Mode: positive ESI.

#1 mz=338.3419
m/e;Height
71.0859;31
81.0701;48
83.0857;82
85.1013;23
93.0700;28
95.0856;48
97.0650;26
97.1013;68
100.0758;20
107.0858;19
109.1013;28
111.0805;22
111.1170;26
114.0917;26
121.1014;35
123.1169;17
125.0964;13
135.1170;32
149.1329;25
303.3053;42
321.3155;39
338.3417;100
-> C22H44NO+; most likely C22H43NO as [M+H]+. No structure assigned. Class: Fatty Acyls. Observed at 14.2 min.
Annotated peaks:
  338.3417: precursor
  321.3155: C22H41O+ (NH3 lost)
  303.3053: C22H39+ (H2O + NH3 lost)
  149.1329: C11H17+ (C11H27NO lost)
  135.1170: C10H15+
  125.0964: C8H13O+
  123.1169: C9H15+
  121.1014: C9H13+
  114.0917: C6H12NO+
  111.1170: C8H15+
  111.0805: C7H11O+
  109.1013: C8H13+
  107.0858: C8H11+
  100.0758: C5H10NO+
  97.1013: C7H13+
  97.0650: C6H9O+
  95.0856: C7H11+
  93.0700: C7H9+
  85.1013: C6H13+
  83.0857: C6H11+
  81.0701: C6H9+
  71.0859: C5H11+

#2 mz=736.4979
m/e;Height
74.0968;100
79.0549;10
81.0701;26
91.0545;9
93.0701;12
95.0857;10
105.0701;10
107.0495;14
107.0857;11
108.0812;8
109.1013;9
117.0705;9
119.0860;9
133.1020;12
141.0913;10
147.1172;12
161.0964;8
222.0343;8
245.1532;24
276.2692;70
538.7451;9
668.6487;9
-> Small ions: 147.1172 C11H15+, 133.1020 C10H13+, 119.0860 C9H11+, 117.0705 C9H9+, 109.1013 C8H13+, 108.0812 C7H10N+, 107.0857 C8H11+, 105.0701 C8H9+, 95.0857 C7H11+, 93.0701 C7H9+, 91.0545 C7H7+, 81.0701 C6H9+, 79.0549 C6H7+, 74.0968 C4H12N+. Candidate ion formulas, none certain: C41H70NO10+ 0.15. Observed at 14.4 min.

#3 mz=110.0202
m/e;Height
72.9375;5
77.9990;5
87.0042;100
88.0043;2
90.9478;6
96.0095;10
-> Probably not a sample metabolite as such: magnesium adduct ion, MgC2H4N3O+. Observed at 14.2 min.

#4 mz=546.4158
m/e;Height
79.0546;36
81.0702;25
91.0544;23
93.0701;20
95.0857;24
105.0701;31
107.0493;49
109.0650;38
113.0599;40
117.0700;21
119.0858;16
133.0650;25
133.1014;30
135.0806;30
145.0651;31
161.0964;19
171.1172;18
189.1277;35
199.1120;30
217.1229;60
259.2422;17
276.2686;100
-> C33H56NO5+; most likely C33H55NO5 as [M+H]+. No structure assigned. Observed at 14.3 min.
Annotated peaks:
  276.2686: C19H34N+
  259.2422: C19H31+
  217.1229: C14H17O2+
  199.1120: C14H15O+
  189.1277: C13H17O+
  171.1172: C13H15+
  161.0964: C11H13O+
  145.0651: C10H9O+
  135.0806: C9H11O+
  133.1014: C10H13+
  133.0650: C9H9O+
  119.0858: C9H11+
  117.0700: C9H9+
  113.0599: C6H9O2+
  109.0650: C7H9O+
  107.0493: C7H7O+
  105.0701: C8H9+
  95.0857: C7H11+
  93.0701: C7H9+
  91.0544: C7H7+
  81.0702: C6H9+
  79.0546: C6H7+

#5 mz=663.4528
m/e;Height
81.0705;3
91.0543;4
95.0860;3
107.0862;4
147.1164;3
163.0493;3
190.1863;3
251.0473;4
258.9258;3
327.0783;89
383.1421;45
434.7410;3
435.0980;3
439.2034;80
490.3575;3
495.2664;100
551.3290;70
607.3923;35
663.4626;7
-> Losses from the precursor: C4H8 to 607.3923. Candidate ion formulas, none certain: C42H64O4P+ 0.16. Observed at 14.4 min.

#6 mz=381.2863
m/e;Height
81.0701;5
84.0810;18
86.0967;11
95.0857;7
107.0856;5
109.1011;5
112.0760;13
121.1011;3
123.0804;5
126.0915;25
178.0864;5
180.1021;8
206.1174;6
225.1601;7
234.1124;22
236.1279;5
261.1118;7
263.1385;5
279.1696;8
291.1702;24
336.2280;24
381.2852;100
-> Losses from the precursor: C2H7N to 336.2280. Small ions: 121.1011 C9H13+, 109.1011 C8H13+, 107.0856 C8H11+, 95.0857 C7H11+, 86.0967 C5H12N+, 84.0810 C5H10N+, 81.0701 C6H9+. Often a marker: 86.0967 (leucine or isoleucine immonium), 84.0810 (lysine or pipecolate immonium); isomers are possible. Candidate ion formulas, none certain: C20H37N4O3+ 0.09. Observed at 14.2 min.

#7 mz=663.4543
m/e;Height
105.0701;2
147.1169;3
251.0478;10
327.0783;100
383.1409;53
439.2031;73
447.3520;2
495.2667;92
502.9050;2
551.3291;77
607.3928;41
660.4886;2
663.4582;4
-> Losses from the precursor: C4H8 to 607.3928. Candidate ion formulas, none certain: C42H64O4P+ 0.18. Observed at 14.4 min.

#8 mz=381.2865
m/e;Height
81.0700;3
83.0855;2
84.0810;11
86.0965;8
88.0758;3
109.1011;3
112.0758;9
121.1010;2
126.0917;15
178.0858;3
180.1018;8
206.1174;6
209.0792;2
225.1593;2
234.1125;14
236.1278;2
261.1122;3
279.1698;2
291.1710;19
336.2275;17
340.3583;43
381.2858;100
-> Best ion formula, uncertain: C20H37N4O3+. This scan alone may not settle the call. Observed at 14.4 min.

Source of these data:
Organism listed for the study: Solanum lycopersicum
Mass spectrometer: Q Exactive
Sample: material: soil; method: Scherzo column, positive ESI, Q Exactive; extract: methanol-water (1:1)
Dataset: Tomato Endophyte Positive Mode
Accession: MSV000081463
